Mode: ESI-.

dict(Spectrum=1, Pepmass=267.0105, CollisionEnergy=30, peakList=[(64.9537, 18, "HS2-"), (70.0296, 100, "C3H4NO-"), (74.0075, 89, "C2H4NS-"), (86.0235, 10, "C3H4NO2-"), (101.9970, 22), (120.0109, 48, "C3H6NO2S-"), (182.9205, 29)])
Call: Likely formula C7H12N2O5S2 ([M-H]-, ion C7H11N2O5S2-). Likely class: Carboxylic acids and derivatives. A better scan would help confirm this. Confidence 0.93. RT = 6.3 min.
Possible structures for C7H12N2O5S2 [M-H]- (probability): NC(CSSCC(NC=O)C(=O)O)C(=O)O (in silico) (0.15) | NC(CSSCC(N)(C=O)C(=O)O)C(=O)O (0.05) | NC(CSSC(C=O)C(N)C(=O)O)C(=O)O (0.04) | not listed (0.76)

dict(Spectrum=2, Pepmass=313.1124, CollisionEnergy=30, peakList=[(109.0412, 8, "C5H5N2O-"), (127.0504, 42, "C5H7N2O2-"), (128.0344, 10, "C5H6NO3-"), (145.0606, 100, "C5H9N2O3-")])
Call: Ion formula probably C12H17N4O6-. Confidence 0.54. RT = 6.3 min

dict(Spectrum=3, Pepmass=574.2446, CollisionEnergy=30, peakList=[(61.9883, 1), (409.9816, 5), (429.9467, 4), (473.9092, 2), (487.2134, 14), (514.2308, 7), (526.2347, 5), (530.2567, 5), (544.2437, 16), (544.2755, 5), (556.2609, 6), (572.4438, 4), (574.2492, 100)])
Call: Candidate ion formulas, none certain: C33H36NO8- (score 0.25, explains 56%); C26H40NO13- (score 0.16, explains 56%). Mass differences fit CO2 to 530.2567. RT = 6.4 min

dict(Spectrum=4, Pepmass=372.2240, CollisionEnergy=30, peakList=[(59.0134, 23, "C2H3O2-"), (61.9889, 16), (143.1188, 36, "C7H15N2O-"), (145.0995, 98, "C6H13N2O2-"), (152.0730, 25, "C8H10NO2-"), (158.1281, 57, "C7H16N3O-"), (169.0968, 66), (271.2078, 33), (271.2197, 100), (273.9999, 84), (328.2469, 37), (372.2274, 39, "C16H30N5O5- (precursor)")])
Call: Composition C16H30N5O5-; not identified further. Likely class: Polypeptides. A better scan would help confirm this. Confidence 0.98. RT = 6.4 min

dict(Spectrum=5, Pepmass=503.1284, CollisionEnergy=30, peakList=[(78.9607, 1, "O3P-"), (282.0376, 10, "C8H13NO8P-"), (300.0474, 5, "C8H15NO9P-"), (473.2662, 1), (501.5318, 1), (503.1307, 100, "C16H28N2O14P- (precursor)")])
Call: Ion formula probably C16H28N2O14P-. Likely class: Organooxygen compounds. Confidence 0.83. RT = 6.4 min.
Possible structures for C16H29N2O14P [M-H]- (probability): alpha-ManpAc-(1-P-6)-ManpAc, CC(=O)NC1C(O)OC(COP(=O)(O)OC2OC(CO)C(O)C(O)C2NC(C)=O)C(O)C1O (0.08) | diacetylchitobiose-6'-phosphate, CC(=O)NC1C(O)OC(CO)C(OC2OC(COP(=O)(O)O)C(O)C(O)C2NC(C)=O)C1O (0.07) | CC(=O)NC1C(O)OC(COC2OC(CO)C(OP(=O)(O)O)C(O)C2NC(C)=O)C(O)C1O (0.07) | not listed (0.78)

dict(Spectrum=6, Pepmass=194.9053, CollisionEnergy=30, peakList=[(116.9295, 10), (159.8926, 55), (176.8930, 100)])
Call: Reads as inorganic or metal-containing ion. Confidence 0.80. RT = 6.5 min

dict(Spectrum=7, Pepmass=558.3219, CollisionEnergy=30, peakList=[(514.2981, 100, "C22H40N7O7- (loss of C2H4O)"), (558.3254, 59, "C24H44N7O8- (precursor)")])
Call: Ion formula probably C24H44N7O8-. Confidence 0.55. RT = 6.6 min

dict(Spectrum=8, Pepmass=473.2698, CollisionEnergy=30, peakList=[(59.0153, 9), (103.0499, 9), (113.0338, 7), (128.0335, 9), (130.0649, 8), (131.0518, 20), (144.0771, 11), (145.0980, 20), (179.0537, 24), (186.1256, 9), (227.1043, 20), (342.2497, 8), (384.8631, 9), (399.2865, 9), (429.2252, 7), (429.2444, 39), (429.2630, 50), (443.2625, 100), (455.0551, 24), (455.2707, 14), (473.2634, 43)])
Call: Mass differences fit CH2O to 443.2625. By mass alone: 113.0338 C4H5N2O2-, 103.0499 C3H7N2O2-, 59.0153 C2H3O2-. RT = 6.6 min

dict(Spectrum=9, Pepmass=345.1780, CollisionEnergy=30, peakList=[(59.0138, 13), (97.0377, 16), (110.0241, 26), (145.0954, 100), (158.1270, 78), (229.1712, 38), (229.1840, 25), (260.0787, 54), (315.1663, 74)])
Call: Composition C14H25N4O6-; not identified further. A better scan would help confirm this. RT = 6.6 min

dict(Spectrum=10, Pepmass=529.2368, CollisionEnergy=30, peakList=[(127.0483, 20), (145.0574, 17), (255.1165, 23), (256.0947, 19), (265.1483, 5, "C16H17N4-"), (484.8025, 19), (499.2813, 13), (511.2455, 13), (529.2328, 100, "C20H33N8O9- (precursor)")])
Call: Ion formula probably C20H33N8O9-. A better scan would help confirm this. Confidence 0.72. RT = 6.7 min

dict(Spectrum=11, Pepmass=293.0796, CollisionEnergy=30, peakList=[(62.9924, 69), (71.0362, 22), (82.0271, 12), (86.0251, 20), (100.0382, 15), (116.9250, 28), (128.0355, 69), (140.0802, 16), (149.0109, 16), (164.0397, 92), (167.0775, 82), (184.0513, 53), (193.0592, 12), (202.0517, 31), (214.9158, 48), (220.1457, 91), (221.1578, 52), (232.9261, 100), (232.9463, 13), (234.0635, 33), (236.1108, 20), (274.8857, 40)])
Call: Mass differences fit C5H7NO3 to 164.0397. By mass alone: 86.0251 C3H4NO2-. RT = 6.8 min

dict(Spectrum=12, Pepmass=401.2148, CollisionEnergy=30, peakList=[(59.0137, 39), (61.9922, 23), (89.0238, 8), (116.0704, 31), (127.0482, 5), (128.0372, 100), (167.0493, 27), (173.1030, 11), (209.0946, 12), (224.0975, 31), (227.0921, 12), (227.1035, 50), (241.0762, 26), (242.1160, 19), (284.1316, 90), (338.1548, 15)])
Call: By mass alone: 116.0704 C5H10NO2-, 89.0238 C3H5O3-, 59.0137 C2H3O2-. RT = 6.8 min

dict(Spectrum=13, Pepmass=501.2048, CollisionEnergy=30, peakList=[(96.0090, 7, "C4H2NO2-"), (128.0344, 3), (145.0641, 6), (224.0664, 12), (225.0532, 4), (227.0803, 4), (240.0951, 5, "C5H14N5O6-"), (240.1097, 6), (242.0768, 12), (258.1209, 27), (273.1277, 4), (352.1201, 5), (353.1041, 6), (355.1406, 10), (370.1376, 14, "C14H20N5O7-"), (400.9272, 4), (466.1758, 4), (483.1929, 12, "C18H27N8O8- (loss of H2O)"), (483.2667, 4), (484.1525, 5), (484.1850, 11, "C18H26N7O9- (loss of NH3)"), (501.2038, 100, "C18H29N8O9- (precursor)")])
Call: Tentatively NC(=O)CCC(NC(=O)C(CCC(N)=O)NC(=O)C(CC(N)=O)NC(=O)C(N)CC(N)=O)C(=O)O or a related isomer (C18H30N8O9, [M-H]-). Likely class: Polypeptides. Confidence 0.52. RT = 6.8 min.
Possible structures for C18H30N8O9 [M-H]- (probability): NC(=O)CCC(NC(=O)C(CCC(N)=O)NC(=O)C(CC(N)=O)NC(=O)C(N)CC(N)=O)C(=O)O (0.37) | not listed (0.63)

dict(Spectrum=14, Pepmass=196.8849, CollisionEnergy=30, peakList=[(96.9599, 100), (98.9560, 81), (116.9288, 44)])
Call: Reads as inorganic or metal-containing ion. Confidence 0.80. The spectrum may be mixed. RT = 6.8 min

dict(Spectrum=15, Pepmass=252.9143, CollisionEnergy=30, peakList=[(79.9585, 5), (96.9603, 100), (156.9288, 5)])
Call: Reads as inorganic or metal-containing ion. Confidence 0.80. RT = 6.8 min

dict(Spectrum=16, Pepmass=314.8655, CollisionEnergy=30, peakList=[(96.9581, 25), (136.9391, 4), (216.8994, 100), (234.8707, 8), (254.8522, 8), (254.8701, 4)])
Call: Reads as inorganic or metal-containing ion. Confidence 0.80. RT = 6.8 min

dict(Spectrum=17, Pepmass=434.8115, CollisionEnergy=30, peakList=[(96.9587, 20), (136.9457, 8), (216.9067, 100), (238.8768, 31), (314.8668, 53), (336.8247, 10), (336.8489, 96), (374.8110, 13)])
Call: Reads as inorganic or metal-containing ion. Confidence 0.80. RT = 6.8 min

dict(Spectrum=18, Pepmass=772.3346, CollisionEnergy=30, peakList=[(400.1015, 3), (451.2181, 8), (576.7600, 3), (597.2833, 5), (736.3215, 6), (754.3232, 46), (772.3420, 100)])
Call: Mass differences fit H2O to 754.3232, 2 H2O to 736.3215. RT = 6.8 min

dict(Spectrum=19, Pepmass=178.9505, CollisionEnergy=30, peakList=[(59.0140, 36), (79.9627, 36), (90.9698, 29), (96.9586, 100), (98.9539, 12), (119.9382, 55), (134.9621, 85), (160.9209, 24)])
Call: Reads as inorganic or metal-containing ion. Confidence 0.80. RT = 6.8 min

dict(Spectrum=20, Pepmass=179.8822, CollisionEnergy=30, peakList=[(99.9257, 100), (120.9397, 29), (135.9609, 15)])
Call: Reads as inorganic or metal-containing ion. Confidence 0.80. RT = 6.8 min

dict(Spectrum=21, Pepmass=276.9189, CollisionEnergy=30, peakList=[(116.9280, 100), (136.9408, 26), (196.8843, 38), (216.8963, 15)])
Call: Reads as inorganic or metal-containing ion. Confidence 0.80. RT = 6.8 min

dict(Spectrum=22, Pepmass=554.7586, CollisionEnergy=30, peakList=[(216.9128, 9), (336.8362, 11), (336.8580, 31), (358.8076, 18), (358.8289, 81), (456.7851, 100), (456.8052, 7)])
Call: Reads as inorganic or metal-containing ion. A better scan would help confirm this. Confidence 0.78. RT = 6.8 min

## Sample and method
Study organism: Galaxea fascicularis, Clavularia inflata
MS platform: ABI Sciex 6600 TripleTOF
Preparation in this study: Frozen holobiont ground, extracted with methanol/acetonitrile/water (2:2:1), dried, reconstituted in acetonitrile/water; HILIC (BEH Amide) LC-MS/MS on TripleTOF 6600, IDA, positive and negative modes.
Study design: Two symbiotic corals, the stony coral Galaxea fascicularis and the soft coral Clavularia inflata, were exposed to acute heat stress (33 °C for 72 h) or kept at 27 °C. Whole holobiont metabolomes were compared to identify lineage-specific thermal responses.
Run details: treatment: control (27 °C); material: whole coral holobiont; method: HILIC, negative mode; time: 72 h
Study: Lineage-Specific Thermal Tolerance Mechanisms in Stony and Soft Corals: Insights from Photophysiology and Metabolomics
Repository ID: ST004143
